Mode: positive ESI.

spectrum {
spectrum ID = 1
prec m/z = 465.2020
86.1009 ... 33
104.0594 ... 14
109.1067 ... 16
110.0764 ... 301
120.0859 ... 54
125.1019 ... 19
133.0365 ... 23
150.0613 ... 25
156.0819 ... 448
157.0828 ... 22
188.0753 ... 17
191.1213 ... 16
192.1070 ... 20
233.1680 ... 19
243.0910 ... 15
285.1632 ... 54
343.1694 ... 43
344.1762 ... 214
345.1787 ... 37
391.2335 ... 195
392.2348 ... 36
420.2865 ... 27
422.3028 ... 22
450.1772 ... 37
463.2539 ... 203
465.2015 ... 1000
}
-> Ion formula C24H30N2NaO6+; adduct and structure open. Another ion of the same compound would help confirm this. RT 248 s.

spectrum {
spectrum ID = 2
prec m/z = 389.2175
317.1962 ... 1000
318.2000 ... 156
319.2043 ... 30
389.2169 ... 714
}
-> Likely formula C17H34O8 ([M+Na]+, ion C17H34NaO8+). A better scan would help confirm this. Confidence 0.76. RT 250 s.
Chance of each structure for C17H34O8 [M+Na]+: CCCCOCCOCCOCCOCCOCCOCCC(=O)O, p=0.23; not listed, p=0.77

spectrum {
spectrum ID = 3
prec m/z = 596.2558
126.0276 ... 195
159.1217 ... 38
199.1530 ... 61 = C12H23S+
208.0678 ... 131
209.1367 ... 50 = C13H21S+
213.1680 ... 71 = C13H25S+
227.1470 ... 134 = C13H23OS+
227.1824 ... 47
229.1608 ... 34
241.1983 ... 31
319.2455 ... 144
320.2477 ... 47
335.2399 ... 100
337.2557 ... 468
338.2586 ... 137
352.1616 ... 32
353.2508 ... 33
460.2535 ... 86
462.2688 ... 1000
463.2723 ... 324
464.2718 ... 78
478.2646 ... 126
479.2665 ... 40
480.2788 ... 89
481.2831 ... 36
572.2562 ... 49
}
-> Tentatively 3-Sulfocholyltaurine, CC(CCC(=O)NCCS(=O)(=O)O)C1CCC2C3C(O)CC4CC(OS(=O)(=O)O)CCC4(C)C3CC(O)C12C or a related isomer (C26H45NO10S2, [M+H]+). Class: Steroids and steroid derivatives. Confidence 0.52. RT 250 s.
Chance of each structure for C26H45NO10S2 [M+H]+: 3-Sulfocholyltaurine, CC(CCC(=O)NCCS(=O)(=O)O)C1CCC2C3C(O)CC4CC(OS(=O)(=O)O)CCC4(C)C3CC(O)C12C, p=0.40; CC(CCC(=O)NCCS(=O)(=O)O)C1CCC2C3C(OS(=O)(=O)O)CC4CC(O)CCC4(C)C3CC(O)C12C, p=0.13; CC(CCC(=O)NCCS(=O)(=O)O)C1CCC2C3C(OS(=O)(=O)O)C(O)C4CC(O)CCC4(C)C3CCC12C, p=0.06; not listed, p=0.41

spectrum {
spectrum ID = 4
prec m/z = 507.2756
85.0342 ... 48
86.1039 ... 31
116.0768 ... 41
119.0894 ... 44 = C6H15S+
120.0875 ... 47
123.0867 ... 59
126.0267 ... 275
137.1003 ... 53
144.1076 ... 137
159.1231 ... 32
162.1157 ... 32
175.1511 ... 62
185.1398 ... 71
203.1480 ... 98 = C11H23OS+
213.1646 ... 33 = C16H21+
221.1576 ... 219 = C11H25O2S+
222.1585 ... 40
323.1933 ... 33
346.1664 ... 43
381.2812 ... 82
382.2618 ... 555
383.1842 ... 30 = C15H31N2O7S+
383.2663 ... 142
435.2585 ... 322 = C20H39N2O6S+
436.2617 ... 95
500.2235 ... 33
505.3185 ... 39
507.2773 ... 1000
}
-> Ion formula probably C23H43N2O8S+. Confidence 0.51. RT 252 s.

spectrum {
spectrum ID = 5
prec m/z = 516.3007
126.0271 ... 1000
145.1047 ... 93 = C8H17S+
147.1218 ... 148 = C8H19S+
149.1379 ... 76
159.1219 ... 242 = C9H19S+
161.1369 ... 212 = C9H21S+
171.1208 ... 68 = C10H19S+
175.1166 ... 89 = C9H19OS+
185.1382 ... 102 = C11H21S+
189.1305 ... 68 = C10H21OS+
199.1529 ... 121 = C12H23S+
208.0681 ... 194
213.1671 ... 99 = C13H25S+
227.1479 ... 120 = C13H23OS+
229.1602 ... 79 = C16H21O+
309.2628 ... 76 = C20H37S+
314.1434 ... 70 = C15H24NO4S+
319.2468 ... 211
320.2441 ... 72
337.2559 ... 640
338.2600 ... 163
355.2647 ... 281 = C24H35O2+
356.2721 ... 100
437.3011 ... 75
462.2690 ... 705 = C26H40NO4S+
463.2720 ... 269
480.2803 ... 176 = C26H42NO5S+
481.2849 ... 79
}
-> Ion formula C26H46NO7S+; adduct and structure open. Class: Steroids and steroid derivatives. Confidence 1.00. RT 254 s.

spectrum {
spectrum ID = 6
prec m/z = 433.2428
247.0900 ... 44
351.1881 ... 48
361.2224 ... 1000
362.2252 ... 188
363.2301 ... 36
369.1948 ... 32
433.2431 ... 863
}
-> Likely formula C19H38O9 ([M+Na]+, ion C19H38NaO9+). Class: Carboxylic acids and derivatives. Confidence 0.72. RT 256 s.
Chance of each structure for C19H38O9 [M+Na]+: CCCCOCCOCCOCCOCCOCCOCCOCCC(=O)O, p=0.23; not listed, p=0.77

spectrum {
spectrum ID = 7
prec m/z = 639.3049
345.1475 ... 1000
346.1503 ... 193
470.2308 ... 111 = C25H32N3O6+
514.2198 ... 40 = C26H32N3O8+
522.2480 ... 111
524.2463 ... 44
536.2373 ... 89 = C29H34N3O7+
537.2394 ... 43
538.2381 ... 142 = C32H32N3O5+
539.2416 ... 46
540.2330 ... 54 = C28H34N3O8+
542.2549 ... 284 = C28H36N3O8+
543.2563 ... 67
639.3001 ... 79 = precursor
}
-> Likely formula C33H42N4O9 ([M+H]+, ion C33H43N4O9+). Class: Tetrapyrroles and derivatives. A better scan would help confirm this. Confidence 0.71. RT 257 s.

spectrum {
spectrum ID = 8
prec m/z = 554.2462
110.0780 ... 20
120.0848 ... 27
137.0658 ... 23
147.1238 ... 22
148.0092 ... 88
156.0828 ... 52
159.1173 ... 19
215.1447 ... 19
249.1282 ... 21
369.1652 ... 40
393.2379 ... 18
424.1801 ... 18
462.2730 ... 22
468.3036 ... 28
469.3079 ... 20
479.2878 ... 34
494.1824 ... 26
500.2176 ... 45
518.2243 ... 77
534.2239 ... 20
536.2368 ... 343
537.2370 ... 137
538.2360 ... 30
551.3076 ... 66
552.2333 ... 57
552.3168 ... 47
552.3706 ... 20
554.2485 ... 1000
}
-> Neutral losses: H2O to 536.2368, 2 H2O to 518.2243, 3 H2O to 500.2176. Small ions: 156.0828 C11H10N+, 147.1238 C5H15N4O+. No formula scored well. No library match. RT 259 s.

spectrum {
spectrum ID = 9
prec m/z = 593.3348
343.1686 ... 1000
344.1751 ... 721
345.1790 ... 144
466.2361 ... 58
467.2429 ... 54 = C28H35O6+
468.2517 ... 148 = C26H34N3O5+
469.2578 ... 124 = C28H37O6+
470.2619 ... 34
591.3197 ... 143
593.3351 ... 251 = precursor
}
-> Likely formula C33H44N4O6 ([M+H]+, ion C33H45N4O6+). Class: Tetrapyrroles and derivatives. Confidence 0.88. RT 261 s.
Chance of each structure for C33H44N4O6 [M+H]+: CCC1=C(C)C(=O)NC1CC1=NC(=Cc2[nH]c(CC3NC(=O)C(CC)C3C)c(C)c2CCC(=O)O)C(CCC(=O)O)=C1C (in silico), p=0.12; CCC=C(C)C(Cc1[nH]c(C=C2N=C(CC3NC(=O)C(C)=C3CC)C(C)=C2CCC(=O)O)c(CCC(=O)O)c1C)NC=O, p=0.04; not listed, p=0.84

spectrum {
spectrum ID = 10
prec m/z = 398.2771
131.0762 ... 127
331.2118 ... 1000 = C17H31O6+
346.0880 ... 75
395.2379 ... 33
396.2419 ... 35
396.2735 ... 32
}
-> Likely formula C18H36O8 ([M+NH4]+, ion C18H40NO8+). Another ion of the same compound would help confirm this. Confidence 0.79. RT 267 s.

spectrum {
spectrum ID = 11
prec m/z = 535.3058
85.0342 ... 97
121.1063 ... 56
126.0264 ... 274
135.1226 ... 53
137.1005 ... 61
144.1072 ... 103
148.0091 ... 224
213.1693 ... 62 = C13H25S+
231.1785 ... 56 = C13H27OS+
249.1887 ... 302
250.1937 ... 55
333.2072 ... 47 = C15H29N2O6+
374.1985 ... 48 = C18H32NO5S+
409.3071 ... 107 = C23H41N2O4+
410.2927 ... 723
411.2961 ... 181
413.2669 ... 59
429.2319 ... 58
447.2427 ... 51 = C22H39O7S+
462.2696 ... 58
463.2846 ... 70
465.2523 ... 70 = C22H41O8S+
484.2531 ... 78
502.2598 ... 51
520.2650 ... 56
533.3065 ... 64
533.3442 ... 117
535.3073 ... 1000 = precursor
}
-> Ion formula probably C25H47N2O8S+. Confidence 0.64. RT 278 s.
Chance of each structure for C25H46N2O8S [M+H]+: C[N+](C)(C)CC(CC(=O)[O-])OC(=O)CCCCCCCC=CCCCCCC(=O)NCCS(=O)(=O)O (in silico), p=0.22; not listed, p=0.78

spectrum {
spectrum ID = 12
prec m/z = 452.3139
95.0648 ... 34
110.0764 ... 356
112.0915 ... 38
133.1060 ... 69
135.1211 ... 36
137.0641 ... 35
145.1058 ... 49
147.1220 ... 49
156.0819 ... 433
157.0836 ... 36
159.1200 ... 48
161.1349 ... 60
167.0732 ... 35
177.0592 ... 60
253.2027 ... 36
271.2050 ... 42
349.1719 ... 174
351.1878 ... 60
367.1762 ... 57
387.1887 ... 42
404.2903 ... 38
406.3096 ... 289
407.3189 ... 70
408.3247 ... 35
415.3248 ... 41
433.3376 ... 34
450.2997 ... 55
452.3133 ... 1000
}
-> Ion formula probably C24H42N3O5+. RT 278 s.

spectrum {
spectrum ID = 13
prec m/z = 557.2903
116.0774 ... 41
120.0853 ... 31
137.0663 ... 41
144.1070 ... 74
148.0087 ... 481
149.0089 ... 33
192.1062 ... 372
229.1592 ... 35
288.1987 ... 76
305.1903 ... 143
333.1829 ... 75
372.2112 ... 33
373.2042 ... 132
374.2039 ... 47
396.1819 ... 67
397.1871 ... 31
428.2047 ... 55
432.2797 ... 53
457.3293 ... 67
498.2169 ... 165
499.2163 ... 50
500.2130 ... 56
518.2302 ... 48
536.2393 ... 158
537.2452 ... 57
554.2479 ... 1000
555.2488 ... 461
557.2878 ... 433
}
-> Ion formula probably C25H46N2NaO8S+. Another ion of the same compound would help confirm this. RT 279 s.

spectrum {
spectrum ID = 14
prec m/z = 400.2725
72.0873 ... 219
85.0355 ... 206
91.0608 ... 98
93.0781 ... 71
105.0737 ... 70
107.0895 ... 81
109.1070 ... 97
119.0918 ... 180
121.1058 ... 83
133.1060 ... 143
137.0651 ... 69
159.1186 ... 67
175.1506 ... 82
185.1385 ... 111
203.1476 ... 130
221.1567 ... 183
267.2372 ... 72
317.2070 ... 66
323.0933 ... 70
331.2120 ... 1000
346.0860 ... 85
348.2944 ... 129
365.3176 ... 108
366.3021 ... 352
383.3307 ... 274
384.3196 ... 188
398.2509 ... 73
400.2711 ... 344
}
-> Ion formula probably C21H38NO6+. RT 282 s.

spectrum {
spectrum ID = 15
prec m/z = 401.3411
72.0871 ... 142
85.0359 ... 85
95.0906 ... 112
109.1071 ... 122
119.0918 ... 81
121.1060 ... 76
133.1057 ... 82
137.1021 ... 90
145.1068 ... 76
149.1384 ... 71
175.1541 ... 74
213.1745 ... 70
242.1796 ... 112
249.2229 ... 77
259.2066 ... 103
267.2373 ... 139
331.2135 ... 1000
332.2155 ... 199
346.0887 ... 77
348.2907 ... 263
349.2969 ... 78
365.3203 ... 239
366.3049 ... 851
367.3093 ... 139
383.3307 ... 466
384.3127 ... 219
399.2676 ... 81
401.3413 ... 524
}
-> Likely formula C22H44N2O4 ([M+H]+, ion C22H45N2O4+). RT 282 s.

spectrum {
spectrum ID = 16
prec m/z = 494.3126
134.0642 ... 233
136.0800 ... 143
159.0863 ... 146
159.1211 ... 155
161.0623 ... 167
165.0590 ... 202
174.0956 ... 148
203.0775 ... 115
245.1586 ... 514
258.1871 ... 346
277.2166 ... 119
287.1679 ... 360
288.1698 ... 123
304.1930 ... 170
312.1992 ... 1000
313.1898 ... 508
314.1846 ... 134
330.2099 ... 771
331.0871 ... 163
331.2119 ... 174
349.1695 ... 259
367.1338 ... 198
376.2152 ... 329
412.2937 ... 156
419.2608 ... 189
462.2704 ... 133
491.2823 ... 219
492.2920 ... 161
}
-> Ion formula probably C27H44NO7+. The call may need more than this one scan. RT 284 s.

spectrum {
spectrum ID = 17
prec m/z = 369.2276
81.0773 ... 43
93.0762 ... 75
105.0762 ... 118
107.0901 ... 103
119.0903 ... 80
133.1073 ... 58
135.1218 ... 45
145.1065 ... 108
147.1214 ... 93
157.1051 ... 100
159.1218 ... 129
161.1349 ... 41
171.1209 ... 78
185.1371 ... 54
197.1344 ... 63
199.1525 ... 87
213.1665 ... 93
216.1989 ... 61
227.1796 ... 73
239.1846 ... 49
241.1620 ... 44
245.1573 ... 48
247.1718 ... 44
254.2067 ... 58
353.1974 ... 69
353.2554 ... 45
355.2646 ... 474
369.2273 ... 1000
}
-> Ion formula C18H34NaO6+; adduct and structure open. Another ion of the same compound would help confirm this. RT 286 s.

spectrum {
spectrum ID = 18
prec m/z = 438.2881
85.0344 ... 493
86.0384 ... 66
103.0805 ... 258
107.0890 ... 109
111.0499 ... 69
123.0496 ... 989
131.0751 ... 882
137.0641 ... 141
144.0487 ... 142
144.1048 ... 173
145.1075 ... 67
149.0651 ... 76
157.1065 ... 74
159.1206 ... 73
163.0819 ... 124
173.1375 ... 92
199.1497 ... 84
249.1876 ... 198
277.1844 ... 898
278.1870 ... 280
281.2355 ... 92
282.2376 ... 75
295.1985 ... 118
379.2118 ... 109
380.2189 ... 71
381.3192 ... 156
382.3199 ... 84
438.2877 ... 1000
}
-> Ion formula probably C24H40NO6+. A better scan would help confirm this. Much of the strong signal is not assigned to this ion. RT 288 s.

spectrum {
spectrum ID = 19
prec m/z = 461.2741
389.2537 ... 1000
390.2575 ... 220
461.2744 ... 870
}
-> Likely formula C21H42O9 ([M+Na]+, ion C21H42NaO9+). Confidence 0.78. RT 289 s.
Chance of each structure for C21H42O9 [M+Na]+: CC(O)COC(C)COC(C)COC(C)COC(C)COC(C)COCCC(=O)O, p=0.24; CC(O)COC(C)COC(C)COC(C)COC(C)COC(C)COC(C)C(=O)O (in silico), p=0.11; not listed, p=0.65

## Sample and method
Instrument: impact
Sample metadata: method: LC-MS C18 positive ESI, maXis Impact; run type: pooled QC
